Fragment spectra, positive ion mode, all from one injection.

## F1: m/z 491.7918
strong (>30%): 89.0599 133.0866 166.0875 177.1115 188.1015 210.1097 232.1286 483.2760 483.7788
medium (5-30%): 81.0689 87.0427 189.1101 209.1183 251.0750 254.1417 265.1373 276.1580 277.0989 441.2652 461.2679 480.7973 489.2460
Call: Fragments with one fitting formula: 89.0599 C4H9O2+. RT 3.3 min.

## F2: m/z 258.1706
strong (>30%): 155.1073 [C9H15O2+] 240.1595 [C13H22NO3+ (loss of H2O)] 258.1683 [C13H24NO4+ (precursor)]
medium (5-30%): 81.0497 99.0460 104.0679 109.1006 [C8H13+] 119.0867 153.0939 154.0840 156.1111 159.0671 182.0817 187.0816 195.0208 214.9982 217.0859 217.1173 222.1524 235.0113 236.1025 241.0597
Call: Ion formula C13H24NO4+; adduct and structure open. A better scan would help confirm this. RT 3.3 min.

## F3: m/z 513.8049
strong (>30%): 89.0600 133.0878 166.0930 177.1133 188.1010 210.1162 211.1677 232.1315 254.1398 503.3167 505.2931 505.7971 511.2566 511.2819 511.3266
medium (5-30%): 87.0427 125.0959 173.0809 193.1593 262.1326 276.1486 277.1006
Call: Fragments with one fitting formula: 125.0959 C8H13O+, 89.0600 C4H9O2+. RT 3.3 min.

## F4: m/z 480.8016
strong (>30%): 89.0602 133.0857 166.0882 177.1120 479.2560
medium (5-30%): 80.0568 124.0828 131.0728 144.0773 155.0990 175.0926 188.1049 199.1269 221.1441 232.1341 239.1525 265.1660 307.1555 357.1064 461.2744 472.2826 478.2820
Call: Fragments with one fitting formula: 133.0857 C6H13O3+, 89.0602 C4H9O2+. RT 3.3 min.

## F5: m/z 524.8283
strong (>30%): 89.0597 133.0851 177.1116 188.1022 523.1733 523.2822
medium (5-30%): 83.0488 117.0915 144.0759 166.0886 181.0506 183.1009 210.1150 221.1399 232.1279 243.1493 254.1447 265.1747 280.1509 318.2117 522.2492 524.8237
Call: Fragments with one fitting formula: 144.0759 C5H10N3O2+, 117.0915 C6H13O2+, 89.0597 C4H9O2+, 83.0488 C5H7O+. RT 3.3 min.

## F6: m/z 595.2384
strong (>30%): 151.0392 [C8H7O3+] 265.1446 313.0920 [C14H17O8+]
medium (5-30%): 152.0429 169.0495 [C8H9O4+] 266.1479 295.0804 [C14H15O7+]
weak (<5%): 125.0586 159.0799 165.0927 170.0557 193.0847 217.1215 235.0904 247.1363 281.1817 295.1937 296.0920 314.1043 323.1658 593.3251 595.2454
Call: Ion formula C29H39O13+; adduct and structure open. A better scan would help confirm this. RT 3.2 min.

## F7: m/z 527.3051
strong (>30%): 89.0596 [C4H9O2+] 133.0851 [C6H13O3+] 144.0774 166.0905 177.1118 [C8H17O4+] 188.1040 210.1169
medium (5-30%): 87.0436 [C4H7O2+] 90.0632 124.0832 134.0885 199.1241 221.1403 232.1312 243.1498 254.1454 265.1707 276.1597 507.2727 524.2988 525.2955 527.2982
Call: Tentative composition C24H47O12+. A better scan would help confirm this. RT 3.3 min.

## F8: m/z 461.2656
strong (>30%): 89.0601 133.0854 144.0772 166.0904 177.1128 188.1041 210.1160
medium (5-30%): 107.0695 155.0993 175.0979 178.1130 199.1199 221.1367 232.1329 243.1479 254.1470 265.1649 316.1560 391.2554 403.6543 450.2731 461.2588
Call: Fragments with one fitting formula: 107.0695 C4H11O3+, 89.0601 C4H9O2+. RT 3.2 min.

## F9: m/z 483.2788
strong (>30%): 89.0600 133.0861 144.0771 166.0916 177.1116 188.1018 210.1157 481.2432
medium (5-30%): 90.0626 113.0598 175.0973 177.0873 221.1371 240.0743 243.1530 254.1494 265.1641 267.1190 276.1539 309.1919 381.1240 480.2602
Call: Fragments with one fitting formula: 133.0861 C6H13O3+, 113.0598 C6H9O2+, 89.0600 C4H9O2+. RT 3.2 min.

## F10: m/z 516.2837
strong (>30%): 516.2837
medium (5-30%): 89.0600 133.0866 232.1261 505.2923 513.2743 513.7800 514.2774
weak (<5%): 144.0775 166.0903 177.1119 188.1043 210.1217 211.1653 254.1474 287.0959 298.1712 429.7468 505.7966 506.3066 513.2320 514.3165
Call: Tentative composition C22H46NO10S+. A better scan would help confirm this. RT 3.3 min.

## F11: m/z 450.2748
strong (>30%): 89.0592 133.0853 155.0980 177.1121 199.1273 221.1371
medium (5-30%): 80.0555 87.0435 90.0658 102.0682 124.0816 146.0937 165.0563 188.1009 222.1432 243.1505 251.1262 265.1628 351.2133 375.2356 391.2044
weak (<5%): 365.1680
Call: Fragments with one fitting formula: 89.0592 C4H9O2+, 87.0435 C4H7O2+. RT 3.2 min.

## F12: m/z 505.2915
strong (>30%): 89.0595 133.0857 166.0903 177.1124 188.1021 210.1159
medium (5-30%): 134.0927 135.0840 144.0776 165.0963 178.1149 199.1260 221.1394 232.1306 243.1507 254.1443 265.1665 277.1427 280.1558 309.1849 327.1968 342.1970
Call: Fragments with one fitting formula: 133.0857 C6H13O3+, 89.0595 C4H9O2+. RT 3.3 min.

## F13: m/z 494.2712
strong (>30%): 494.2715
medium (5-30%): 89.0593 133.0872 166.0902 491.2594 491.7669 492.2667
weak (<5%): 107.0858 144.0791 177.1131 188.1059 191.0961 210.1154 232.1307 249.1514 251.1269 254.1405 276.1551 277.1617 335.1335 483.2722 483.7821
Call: Tentative composition C24H41NNaO8+. Another ion of the same compound would help confirm this. RT 3.3 min.

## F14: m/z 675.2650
strong (>30%): 151.0393 [C8H7O3+] 313.0930
medium (5-30%): 137.0610 152.0430 169.0507 295.0814 [C14H15O7+] 314.0970
weak (<5%): 127.0356 133.0612 163.0742 177.0889 179.0700 181.0443 188.0780 327.1509 327.1974 343.1057 345.1703 365.1945 471.1862 655.2171 657.2427
Call: Tentative composition C34H43O14+. A better scan would help confirm this. RT 3.4 min.
Structure candidates for C34H42O14 [M+H]+, most likely first: 0.15 COc1cc(CC(CO)C(CO)Cc2ccc(OC3OC(COC(=O)c4ccc(O)c(OC)c4)C(O)C(O)C3O)c(OC)c2)ccc1O; 0.85 other

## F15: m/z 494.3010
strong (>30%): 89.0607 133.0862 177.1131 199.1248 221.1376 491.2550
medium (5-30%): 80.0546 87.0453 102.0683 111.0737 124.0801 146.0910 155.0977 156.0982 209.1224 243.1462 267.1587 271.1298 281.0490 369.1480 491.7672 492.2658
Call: Fragments with one fitting formula: 133.0862 C6H13O3+. RT 3.3 min.

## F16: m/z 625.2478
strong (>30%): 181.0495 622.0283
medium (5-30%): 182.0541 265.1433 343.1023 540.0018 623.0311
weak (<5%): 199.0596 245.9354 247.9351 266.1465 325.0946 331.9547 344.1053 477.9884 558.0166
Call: Tentative composition C30H41O14+. Much of the strong signal is not assigned to this ion. RT 3.2 min.

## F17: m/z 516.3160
strong (>30%): 89.0598 [C4H9O2+] 133.0860 [C6H13O3+] 155.0981 177.1136 [C11H15NO+•]
medium (5-30%): 80.0539 90.0629 102.0672 107.0699 [C4H11O3+] 111.0708 124.0810 146.0919 178.1166 199.1255 221.1370 [C10H21O5+] 243.1552 265.1655 353.2218 505.7946 506.3010 513.2355 513.2795 513.7780
Call: Tentative composition C26H46NO9+. A better scan would help confirm this. RT 3.3 min.

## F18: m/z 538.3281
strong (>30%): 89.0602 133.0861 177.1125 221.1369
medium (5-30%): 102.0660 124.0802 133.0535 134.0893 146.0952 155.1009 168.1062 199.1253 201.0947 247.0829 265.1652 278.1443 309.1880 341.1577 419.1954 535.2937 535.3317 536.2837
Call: Fragments with one fitting formula: 133.0861 C6H13O3+, 102.0660 C3H8N3O+, 89.0602 C4H9O2+. RT 3.4 min.

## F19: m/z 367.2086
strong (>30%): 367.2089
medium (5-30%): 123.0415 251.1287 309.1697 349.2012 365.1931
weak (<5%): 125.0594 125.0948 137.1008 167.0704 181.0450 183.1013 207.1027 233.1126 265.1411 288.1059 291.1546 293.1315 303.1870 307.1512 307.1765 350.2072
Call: Tentative composition C18H32NaO6+. A better scan would help confirm this. RT 3.2 min.

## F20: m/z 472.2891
strong (>30%): 89.0596 [C4H9O2+] 133.0859 [C6H13O3+] 177.1117 [C8H17O4+]
medium (5-30%): 102.0688 107.0696 [C4H11O3+] 111.0734 124.0807 146.0991 155.0993 168.1096 178.1168 188.1046 199.1262 221.1395 243.1555 453.2765 461.2660 469.2442 469.7440 470.2554 470.2836 470.7436
Call: Tentative composition C24H42NO8+. A better scan would help confirm this. RT 3.2 min.

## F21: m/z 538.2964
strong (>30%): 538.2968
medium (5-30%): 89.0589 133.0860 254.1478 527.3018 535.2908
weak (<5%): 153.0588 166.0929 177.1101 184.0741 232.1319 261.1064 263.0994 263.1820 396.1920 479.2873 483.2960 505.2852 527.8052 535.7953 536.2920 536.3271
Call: Tentative composition C26H45NNaO9+. Another ion of the same compound would help confirm this. RT 3.3 min.

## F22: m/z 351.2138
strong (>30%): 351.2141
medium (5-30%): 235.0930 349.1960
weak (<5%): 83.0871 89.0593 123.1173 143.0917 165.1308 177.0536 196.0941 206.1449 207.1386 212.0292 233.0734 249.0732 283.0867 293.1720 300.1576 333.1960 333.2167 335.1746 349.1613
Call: Tentative composition C18H32NaO5+. The call may need more than this one scan. RT 3.2 min.
